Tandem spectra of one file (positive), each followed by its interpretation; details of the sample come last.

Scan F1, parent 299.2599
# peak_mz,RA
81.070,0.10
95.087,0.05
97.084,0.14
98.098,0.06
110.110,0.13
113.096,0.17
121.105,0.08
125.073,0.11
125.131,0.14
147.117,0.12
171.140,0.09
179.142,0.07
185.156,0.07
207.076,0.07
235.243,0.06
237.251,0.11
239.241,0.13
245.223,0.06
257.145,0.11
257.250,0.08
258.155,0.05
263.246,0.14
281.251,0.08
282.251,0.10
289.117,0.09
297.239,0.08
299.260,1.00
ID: Tentative composition C18H35O3+. It comes off at 6.6 min.

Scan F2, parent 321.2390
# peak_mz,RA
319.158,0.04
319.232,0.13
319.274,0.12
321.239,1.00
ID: Tentative composition C18H34NaO3+. This ion alone may not settle the call. It comes off at 6.7 min.

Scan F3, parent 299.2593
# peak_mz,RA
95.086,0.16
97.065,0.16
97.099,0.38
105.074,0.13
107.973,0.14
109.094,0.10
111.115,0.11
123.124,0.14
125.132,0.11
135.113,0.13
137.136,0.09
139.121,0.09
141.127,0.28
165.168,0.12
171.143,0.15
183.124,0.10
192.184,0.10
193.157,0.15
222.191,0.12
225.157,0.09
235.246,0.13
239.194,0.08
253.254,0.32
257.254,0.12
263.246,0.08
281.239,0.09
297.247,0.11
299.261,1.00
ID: Ion formula C18H35O3+; adduct and structure open. A better scan would help confirm this. It comes off at 6.7 min.

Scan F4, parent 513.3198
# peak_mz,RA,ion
149.126,0.06,
155.009,0.34,C3H8O5P+
211.040,0.08,
230.088,0.09,
247.061,0.14,
248.075,0.04,
249.955,0.07,
267.265,0.10,
293.210,0.08,
298.168,0.08,
325.187,0.12,
333.036,0.07,
341.187,0.07,
341.219,0.08,
341.302,1.00,C21H41O3+
342.293,0.23,
342.342,0.09,
421.219,0.07,
421.268,0.08,C21H42O6P+ (C3H8O3 lost)
451.771,0.07,
470.015,0.07,
477.245,0.16,
477.296,0.31,C24H46O7P+ (2 H2O lost)
478.249,0.06,
478.313,0.09,
493.407,0.08,
495.313,0.16,C24H48O8P+ (H2O lost)
496.303,0.05,
ID: Probably LPG 18:0, C24H49O9P, as [M+H]+. Estimated probability 0.82. It comes off at 6.8 min.

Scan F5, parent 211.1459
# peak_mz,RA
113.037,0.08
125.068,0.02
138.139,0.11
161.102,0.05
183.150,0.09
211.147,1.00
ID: Tentative formulas, best first: C11H19N2O2+ 0.11. Losses from the precursor: CO to 183.150. It comes off at 6.8 min.

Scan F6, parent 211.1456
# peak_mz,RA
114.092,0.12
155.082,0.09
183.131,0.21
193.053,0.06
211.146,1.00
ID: Tentative composition C11H19N2O2+. A better scan would help confirm this. It comes off at 6.8 min.

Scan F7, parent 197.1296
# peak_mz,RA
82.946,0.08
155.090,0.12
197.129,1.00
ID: Tentative composition C10H17N2O2+. A better scan would help confirm this. It comes off at 6.9 min.

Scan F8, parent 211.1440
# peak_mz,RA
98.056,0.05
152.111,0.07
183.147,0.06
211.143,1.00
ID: Ion C11H19N2O2+, likely [M+H]+ of C11H18N2O2; structure open. It comes off at 6.9 min.

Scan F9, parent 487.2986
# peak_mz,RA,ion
127.078,0.03,
129.093,0.04,
133.101,0.03,
149.097,0.07,C10H13O+
171.105,0.05,
191.115,0.05,
251.120,0.04,
255.185,0.04,
263.051,0.56,
263.108,0.03,
264.002,0.04,
264.049,0.08,
300.829,0.04,
319.110,0.45,C17H20O4P+
320.111,0.10,
372.770,0.04,
375.075,0.04,
375.174,0.78,C21H28O4P+
376.124,0.04,
376.177,0.34,
392.109,0.04,
393.198,0.03,
431.232,1.00,C25H36O4P+ (C4H8 lost)
432.229,0.14,
433.236,0.04,
485.232,0.03,
485.289,0.03,
487.297,0.81,C29H44O4P+ (precursor)
ID: Tentatively CC(C)(C)c1cc2c(c(C(C)(C)C)c1)OP(=O)(O)Oc1c(cc(C(C)(C)C)cc1C(C)(C)C)C2 (C29H43O4P, [M+H]+). Class: Organic phosphoric acids and derivatives. Estimated probability 0.53. It comes off at 6.9 min.
Candidates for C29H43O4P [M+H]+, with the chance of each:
  CC(C)(C)c1cc2c(c(C(C)(C)C)c1)OP(=O)(O)Oc1c(cc(C(C)(C)C)cc1C(C)(C)C)C2, p=0.53
  COP1(=O)Oc2c(cc(C(C)(C)C)cc2C(C)(C)C)-c2cc(C(C)(C)C)cc(C(C)(C)C)c2O1, p=0.03
  CC(C)(C)c1cc(C(C)(C)C)c2cc1Cc1cc(c(C(C)(C)C)cc1C(C)(C)C)OP(=O)(O)O2, p=0.03
  other, p=0.41

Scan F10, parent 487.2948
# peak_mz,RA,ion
133.101,0.34,C10H13+
188.792,0.13,
210.089,0.10,
244.162,0.07,
263.053,0.46,
264.049,0.23,
318.874,0.08,
319.071,0.02,
319.108,0.45,C17H20O4P+
320.127,0.12,
373.318,0.04,
375.175,0.89,C21H28O4P+
376.139,0.08,
376.179,0.33,
377.001,0.09,
377.174,0.04,
431.130,0.06,
431.233,0.87,C25H36O4P+ (C4H8 lost)
432.193,0.06,
432.247,0.21,
432.463,0.04,
433.248,0.10,
449.246,0.07,
451.302,0.08,
469.290,0.07,C29H42O3P+ (H2O lost)
487.298,1.00,C29H44O4P+ (precursor)
ID: Tentatively CC(C)(C)c1cc2c(c(C(C)(C)C)c1)OP(=O)(O)Oc1c(cc(C(C)(C)C)cc1C(C)(C)C)C2 (C29H43O4P, [M+H]+). Class: Organic phosphoric acids and derivatives. Estimated probability 0.52. It comes off at 7.0 min.
Candidates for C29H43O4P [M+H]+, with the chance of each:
  CC(C)(C)c1cc2c(c(C(C)(C)C)c1)OP(=O)(O)Oc1c(cc(C(C)(C)C)cc1C(C)(C)C)C2, p=0.52
  COP1(=O)Oc2c(cc(C(C)(C)C)cc2C(C)(C)C)-c2cc(C(C)(C)C)cc(C(C)(C)C)c2O1, p=0.03
  CC(C)(C)c1cc(C(C)(C)C)c2cc1Cc1cc(c(C(C)(C)C)cc1C(C)(C)C)OP(=O)(O)O2, p=0.03
  other, p=0.42

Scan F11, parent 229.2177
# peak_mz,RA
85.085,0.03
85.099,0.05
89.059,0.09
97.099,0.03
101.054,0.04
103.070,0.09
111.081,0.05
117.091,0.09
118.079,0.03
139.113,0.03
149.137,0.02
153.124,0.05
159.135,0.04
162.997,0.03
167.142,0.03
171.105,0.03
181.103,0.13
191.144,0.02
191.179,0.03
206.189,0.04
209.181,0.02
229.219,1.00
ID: Ion formula C14H29O2+; adduct and structure open. A better scan would help confirm this. It comes off at 7.0 min.

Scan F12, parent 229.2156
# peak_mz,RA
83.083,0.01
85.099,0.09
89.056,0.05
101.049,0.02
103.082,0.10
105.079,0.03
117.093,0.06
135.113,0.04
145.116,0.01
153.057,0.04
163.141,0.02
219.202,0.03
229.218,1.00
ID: Ion formula C14H29O2+; adduct and structure open. A better scan would help confirm this. It comes off at 7.0 min.

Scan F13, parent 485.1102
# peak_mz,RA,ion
117.096,0.09,
127.046,0.06,
167.142,0.11,
224.068,0.04,
225.066,0.10,
226.073,0.04,
240.802,0.02,
289.013,0.04,
289.056,0.06,
303.026,0.07,
358.079,0.05,
376.164,0.05,
409.385,0.04,
425.302,0.05,
431.236,0.07,
431.652,0.03,
448.121,0.04,C23H21F3NO3S+ (NNa lost)
452.301,0.07,
459.131,0.07,
468.379,0.05,
485.117,1.00,
ID: Tentative composition C23H21F3N2NaO3S+. This ion alone may not settle the call. Estimated probability 0.88. It comes off at 7.1 min.

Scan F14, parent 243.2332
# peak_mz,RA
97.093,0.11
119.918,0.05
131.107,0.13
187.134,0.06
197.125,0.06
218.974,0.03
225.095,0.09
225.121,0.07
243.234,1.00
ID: Ion formula C15H31O2+; adduct and structure open. A better scan would help confirm this. It comes off at 7.3 min.

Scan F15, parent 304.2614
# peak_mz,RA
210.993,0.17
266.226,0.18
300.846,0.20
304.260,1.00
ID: Ion formula C18H35NNaO+; adduct and structure open. This ion alone may not settle the call. It comes off at 7.3 min.

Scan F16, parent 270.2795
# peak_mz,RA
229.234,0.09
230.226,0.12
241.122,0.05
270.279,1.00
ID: Tentative composition C17H36NO+. A better scan would help confirm this. It comes off at 7.4 min.

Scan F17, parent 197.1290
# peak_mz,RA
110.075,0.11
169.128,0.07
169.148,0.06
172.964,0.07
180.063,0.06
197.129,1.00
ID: Tentative composition C10H17N2O2+. A better scan would help confirm this. It comes off at 7.4 min.

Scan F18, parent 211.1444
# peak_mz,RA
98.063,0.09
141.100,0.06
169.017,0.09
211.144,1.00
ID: Ion formula C11H19N2O2+; adduct and structure open. A better scan would help confirm this. It comes off at 7.5 min.

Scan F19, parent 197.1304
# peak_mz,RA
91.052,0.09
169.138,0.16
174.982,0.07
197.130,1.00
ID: Tentative composition C10H17N2O2+. A better scan would help confirm this. It comes off at 7.6 min.

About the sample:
Organism or sample type: Staphylococcus warneri
Mass spectrometer: maXis
Medium: Tryptic Soy Broth
Setting: healthy human skin isolate
Material: bacterial culture supernatant extract
Extract: methanol
Data set: Staphylococcus healthy skin isolates
Repository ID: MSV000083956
